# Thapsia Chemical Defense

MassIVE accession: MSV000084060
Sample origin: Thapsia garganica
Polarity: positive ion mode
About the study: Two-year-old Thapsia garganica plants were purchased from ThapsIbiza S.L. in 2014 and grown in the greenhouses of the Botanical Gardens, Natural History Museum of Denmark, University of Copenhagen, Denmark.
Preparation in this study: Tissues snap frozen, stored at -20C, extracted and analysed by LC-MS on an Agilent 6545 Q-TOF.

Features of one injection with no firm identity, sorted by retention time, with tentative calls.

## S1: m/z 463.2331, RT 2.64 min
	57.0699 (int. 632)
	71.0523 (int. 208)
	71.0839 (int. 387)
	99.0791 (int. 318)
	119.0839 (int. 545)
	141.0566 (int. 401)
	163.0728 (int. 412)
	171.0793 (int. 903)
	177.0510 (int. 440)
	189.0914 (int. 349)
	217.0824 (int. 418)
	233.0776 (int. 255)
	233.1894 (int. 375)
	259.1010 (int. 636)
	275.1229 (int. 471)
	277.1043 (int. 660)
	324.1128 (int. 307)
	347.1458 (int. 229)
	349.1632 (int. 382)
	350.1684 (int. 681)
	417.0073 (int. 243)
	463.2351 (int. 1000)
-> Tentative composition C25H35O8+. A better scan would help confirm this.

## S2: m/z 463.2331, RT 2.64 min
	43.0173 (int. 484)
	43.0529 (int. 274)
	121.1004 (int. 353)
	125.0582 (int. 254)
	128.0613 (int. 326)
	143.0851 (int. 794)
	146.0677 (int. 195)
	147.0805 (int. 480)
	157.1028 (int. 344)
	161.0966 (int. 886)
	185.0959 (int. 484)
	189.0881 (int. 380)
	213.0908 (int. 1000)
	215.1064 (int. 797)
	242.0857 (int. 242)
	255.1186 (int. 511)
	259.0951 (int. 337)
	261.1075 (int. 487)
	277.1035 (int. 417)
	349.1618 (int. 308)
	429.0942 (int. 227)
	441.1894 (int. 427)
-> Tentative composition C25H35O8+.
Assigned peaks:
- 43.0173 C2H3O+
- 43.0529 C3H7+
- 121.1004 C9H13+
- 125.0582 C7H9O2+
- 128.0613 C10H8+•
- 143.0851 C11H11+
- 147.0805 C10H11O+
- 161.0966 C11H13O+
- 185.0959 C13H13O+
- 213.0908 C14H13O2+
- 215.1064 C14H15O2+
- 259.0951 C15H15O4+
- 349.1618 C19H25O6+

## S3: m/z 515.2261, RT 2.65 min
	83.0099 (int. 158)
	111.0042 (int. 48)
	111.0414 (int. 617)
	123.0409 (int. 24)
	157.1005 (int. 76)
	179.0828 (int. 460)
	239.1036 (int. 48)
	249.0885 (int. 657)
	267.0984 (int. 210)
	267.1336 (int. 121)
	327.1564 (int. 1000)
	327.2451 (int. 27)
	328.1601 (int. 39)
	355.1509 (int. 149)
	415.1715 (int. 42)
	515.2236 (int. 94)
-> C26H36NaO9+; most likely C26H36O9 as [M+Na]+. No structure assigned. Another ion of the same compound would help confirm this.
Assigned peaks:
- 83.0099 C2H4NaO2+
- 111.0042 C3H4NaO3+
- 111.0414 C4H8NaO2+
- 157.1005 C12H13+
- 239.1036 C14H16NaO2+
- 267.0984 C15H16NaO3+
- 267.1336 C16H20NaO2+
- 515.2236 C26H36NaO9+ precursor

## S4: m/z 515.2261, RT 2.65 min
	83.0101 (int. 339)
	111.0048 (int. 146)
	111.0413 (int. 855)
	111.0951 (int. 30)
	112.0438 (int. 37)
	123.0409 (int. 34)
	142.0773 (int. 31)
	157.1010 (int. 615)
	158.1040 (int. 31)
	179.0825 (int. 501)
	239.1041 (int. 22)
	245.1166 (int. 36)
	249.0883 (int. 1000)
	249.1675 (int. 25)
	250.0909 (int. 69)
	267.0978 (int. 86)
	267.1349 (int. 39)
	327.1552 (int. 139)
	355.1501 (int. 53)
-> Tentative composition C26H36NaO9+. Another ion of the same compound would help confirm this.
Assigned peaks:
- 83.0101 C2H4NaO2+
- 111.0048 C3H4NaO3+
- 111.0413 C4H8NaO2+
- 157.1010 C12H13+
- 249.0883 C15H14NaO2+
- 267.0978 C15H16NaO3+
- 327.1552 C18H24NaO4+
- 355.1501 C19H24NaO5+

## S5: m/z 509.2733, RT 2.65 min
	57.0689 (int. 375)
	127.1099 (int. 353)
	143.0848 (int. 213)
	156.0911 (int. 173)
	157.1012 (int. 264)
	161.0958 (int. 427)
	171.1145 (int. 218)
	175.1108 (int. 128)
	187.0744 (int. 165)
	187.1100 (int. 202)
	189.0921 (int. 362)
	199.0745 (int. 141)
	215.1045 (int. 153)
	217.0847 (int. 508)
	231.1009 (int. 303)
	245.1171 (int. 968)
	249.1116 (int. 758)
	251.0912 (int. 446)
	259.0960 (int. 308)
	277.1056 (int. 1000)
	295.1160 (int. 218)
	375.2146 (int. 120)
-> Tentative composition C27H41O9+. A better scan would help confirm this.
Assigned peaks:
- 57.0689 C4H9+
- 143.0848 C11H11+
- 157.1012 C12H13+
- 161.0958 C11H13O+
- 175.1108 C12H15O+
- 187.0744 C12H11O2+
- 187.1100 C13H15O+
- 199.0745 C13H11O2+
- 215.1045 C14H15O2+
- 217.0847 C13H13O3+
- 231.1009 C14H15O3+
- 245.1171 C15H17O3+
- 249.1116 C14H17O4+
- 251.0912 C13H15O5+
- 259.0960 C15H15O4+
- 277.1056 C15H17O5+
- 295.1160 C15H19O6+
- 375.2146 C22H31O5+

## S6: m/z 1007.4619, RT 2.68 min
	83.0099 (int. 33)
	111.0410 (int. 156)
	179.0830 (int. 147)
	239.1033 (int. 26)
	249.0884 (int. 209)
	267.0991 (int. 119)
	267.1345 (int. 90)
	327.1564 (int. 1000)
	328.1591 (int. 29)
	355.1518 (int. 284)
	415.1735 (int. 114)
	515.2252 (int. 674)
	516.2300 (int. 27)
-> Tentative composition C52H72NaO18+.
Assigned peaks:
- 111.0410 C4H8NaO2+
- 267.1345 C16H20NaO2+

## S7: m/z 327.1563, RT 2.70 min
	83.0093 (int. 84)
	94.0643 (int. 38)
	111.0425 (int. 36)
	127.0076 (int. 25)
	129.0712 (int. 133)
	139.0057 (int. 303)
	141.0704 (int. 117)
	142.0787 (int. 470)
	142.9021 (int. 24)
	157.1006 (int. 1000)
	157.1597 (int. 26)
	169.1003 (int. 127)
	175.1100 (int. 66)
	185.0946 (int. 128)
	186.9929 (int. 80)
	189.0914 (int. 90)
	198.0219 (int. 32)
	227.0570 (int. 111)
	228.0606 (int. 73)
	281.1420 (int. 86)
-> By mass alone: 169.1003 C13H13+, 157.1006 C12H13+, 141.0704 C11H9+.

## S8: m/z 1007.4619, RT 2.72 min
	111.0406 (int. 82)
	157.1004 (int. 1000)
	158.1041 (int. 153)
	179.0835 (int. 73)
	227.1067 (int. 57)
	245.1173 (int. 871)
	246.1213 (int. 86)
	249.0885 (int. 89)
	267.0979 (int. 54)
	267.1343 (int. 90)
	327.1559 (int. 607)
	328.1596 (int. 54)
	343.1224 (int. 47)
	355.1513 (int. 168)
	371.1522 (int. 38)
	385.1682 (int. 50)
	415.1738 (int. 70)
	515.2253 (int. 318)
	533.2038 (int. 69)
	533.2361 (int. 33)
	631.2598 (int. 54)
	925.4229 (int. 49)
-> Tentative composition C52H72NaO18+. A better scan would help confirm this.
Assigned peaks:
- 111.0406 C4H8NaO2+
- 157.1004 C12H13+
- 227.1067 C15H15O2+
- 245.1173 C15H17O3+
- 267.0979 C15H16NaO3+
- 267.1343 C16H20NaO2+
- 343.1224 C12H23O11+
- 385.1682 C15H29O11+

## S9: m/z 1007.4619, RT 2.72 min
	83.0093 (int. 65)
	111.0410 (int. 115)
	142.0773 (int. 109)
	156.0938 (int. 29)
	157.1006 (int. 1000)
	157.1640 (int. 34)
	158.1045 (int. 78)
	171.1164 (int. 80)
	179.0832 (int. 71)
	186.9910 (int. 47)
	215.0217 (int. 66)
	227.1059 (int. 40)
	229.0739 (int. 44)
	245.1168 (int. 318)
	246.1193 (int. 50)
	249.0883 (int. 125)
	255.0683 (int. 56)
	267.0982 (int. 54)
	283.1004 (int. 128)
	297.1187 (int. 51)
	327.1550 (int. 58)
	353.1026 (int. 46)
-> Tentative composition C52H72NaO18+. A better scan would help confirm this.
Assigned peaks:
- 83.0093 C2H4NaO2+
- 111.0410 C4H8NaO2+
- 142.0773 C11H10+•
- 157.1006 C12H13+
- 171.1164 C13H15+
- 227.1059 C15H15O2+
- 245.1168 C15H17O3+
- 249.0883 C15H14NaO2+
- 267.0982 C15H16NaO3+
- 283.1004 C10H19O9+
- 297.1187 C11H21O9+
- 327.1550 C18H24NaO4+

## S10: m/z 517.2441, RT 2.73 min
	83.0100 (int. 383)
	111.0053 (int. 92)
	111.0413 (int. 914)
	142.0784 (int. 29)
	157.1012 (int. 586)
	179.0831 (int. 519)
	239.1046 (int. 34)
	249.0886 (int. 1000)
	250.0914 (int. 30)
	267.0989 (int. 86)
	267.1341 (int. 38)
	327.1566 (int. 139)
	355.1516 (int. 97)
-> Tentative composition C26H38NaO9+. Another ion of the same compound would help confirm this.
Assigned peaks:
- 83.0100 C2H4NaO2+
- 111.0053 C3H4NaO3+
- 111.0413 C4H8NaO2+
- 157.1012 C12H13+
- 355.1516 C19H24NaO5+

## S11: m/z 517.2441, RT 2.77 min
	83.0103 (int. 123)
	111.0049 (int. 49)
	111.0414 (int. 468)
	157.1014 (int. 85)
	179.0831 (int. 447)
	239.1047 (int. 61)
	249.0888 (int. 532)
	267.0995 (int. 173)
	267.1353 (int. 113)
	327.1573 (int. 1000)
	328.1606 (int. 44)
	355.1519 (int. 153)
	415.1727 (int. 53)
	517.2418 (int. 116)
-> Tentative composition C28H37O9+. A better scan would help confirm this.
Assigned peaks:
- 157.1014 C12H13+
- 239.1047 C16H15O2+
- 249.0888 C17H13O2+
- 267.0995 C17H15O3+
- 267.1353 C18H19O2+
- 327.1573 C20H23O4+
- 355.1519 C21H23O5+
- 415.1727 C23H27O7+
- 517.2418 C28H37O9+ precursor

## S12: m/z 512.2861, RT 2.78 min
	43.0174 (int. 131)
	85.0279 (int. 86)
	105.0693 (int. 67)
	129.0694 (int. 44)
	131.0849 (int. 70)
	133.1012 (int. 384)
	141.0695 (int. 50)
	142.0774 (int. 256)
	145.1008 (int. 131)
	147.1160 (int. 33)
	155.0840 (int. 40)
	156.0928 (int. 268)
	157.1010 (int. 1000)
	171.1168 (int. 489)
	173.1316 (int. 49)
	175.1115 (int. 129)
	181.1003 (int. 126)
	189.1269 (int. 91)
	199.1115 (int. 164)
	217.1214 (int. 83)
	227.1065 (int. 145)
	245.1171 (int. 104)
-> C26H42NO9+; most likely C26H38O9 as [M+NH4]+. No structure assigned.
Assigned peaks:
- 43.0174 C2H3O+
- 85.0279 C4H5O2+
- 105.0693 C8H9+
- 129.0694 C10H9+
- 131.0849 C10H11+
- 133.1012 C10H13+
- 141.0695 C11H9+
- 142.0774 C11H10+•
- 145.1008 C11H13+
- 155.0840 C12H11+
- 156.0928 C12H12+•
- 157.1010 C12H13+
- 171.1168 C13H15+
- 173.1316 C13H17+
- 175.1115 C12H15O+
- 181.1003 C14H13+
- 189.1269 C13H17O+
- 199.1115 C14H15O+
- 217.1214 C14H17O2+
- 227.1065 C15H15O2+
- 245.1171 C15H17O3+

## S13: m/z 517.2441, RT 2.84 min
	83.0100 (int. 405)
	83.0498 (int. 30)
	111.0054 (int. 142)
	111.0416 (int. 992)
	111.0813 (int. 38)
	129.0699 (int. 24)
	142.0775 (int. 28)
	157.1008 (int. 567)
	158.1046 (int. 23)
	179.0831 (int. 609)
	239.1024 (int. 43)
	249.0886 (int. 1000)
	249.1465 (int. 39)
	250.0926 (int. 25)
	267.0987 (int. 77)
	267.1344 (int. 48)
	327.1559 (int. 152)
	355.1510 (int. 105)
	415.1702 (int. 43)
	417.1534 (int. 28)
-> Tentative composition C28H37O9+. A better scan would help confirm this. Some main peaks are unassigned, so the spectrum may be mixed.

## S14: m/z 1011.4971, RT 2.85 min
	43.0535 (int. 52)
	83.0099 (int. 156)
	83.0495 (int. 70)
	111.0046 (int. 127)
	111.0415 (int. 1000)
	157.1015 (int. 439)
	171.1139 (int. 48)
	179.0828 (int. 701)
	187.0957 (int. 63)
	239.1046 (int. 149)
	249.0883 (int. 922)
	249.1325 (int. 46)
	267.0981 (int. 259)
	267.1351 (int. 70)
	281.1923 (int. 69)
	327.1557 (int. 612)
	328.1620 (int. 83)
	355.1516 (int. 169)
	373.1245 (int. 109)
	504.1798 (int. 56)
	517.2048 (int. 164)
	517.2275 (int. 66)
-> By mass alone: 157.1015 C12H13+, 83.0495 C5H7O+, 43.0535 C3H7+.

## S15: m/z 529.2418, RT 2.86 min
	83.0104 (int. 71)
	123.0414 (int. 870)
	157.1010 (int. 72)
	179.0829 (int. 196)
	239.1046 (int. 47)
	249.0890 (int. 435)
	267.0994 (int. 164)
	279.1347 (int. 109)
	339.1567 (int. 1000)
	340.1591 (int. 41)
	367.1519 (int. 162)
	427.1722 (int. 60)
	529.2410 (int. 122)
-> Tentative composition C27H38NaO9+.
Candidates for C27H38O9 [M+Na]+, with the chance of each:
- CC=C(C)C(=O)OC1C=C(C)C2C3OC(=O)C(C)(O)C3C(OC(=O)C(C)CC)CC(C)(OC(C)=O)C12: 0.21
- other: 0.79
Assigned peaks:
- 83.0104 C2H4NaO2+
- 123.0414 C5H8NaO2+
- 157.1010 C12H13+
- 279.1347 C17H20NaO2+
- 367.1519 C20H24NaO5+
- 529.2410 C27H38NaO9+ precursor
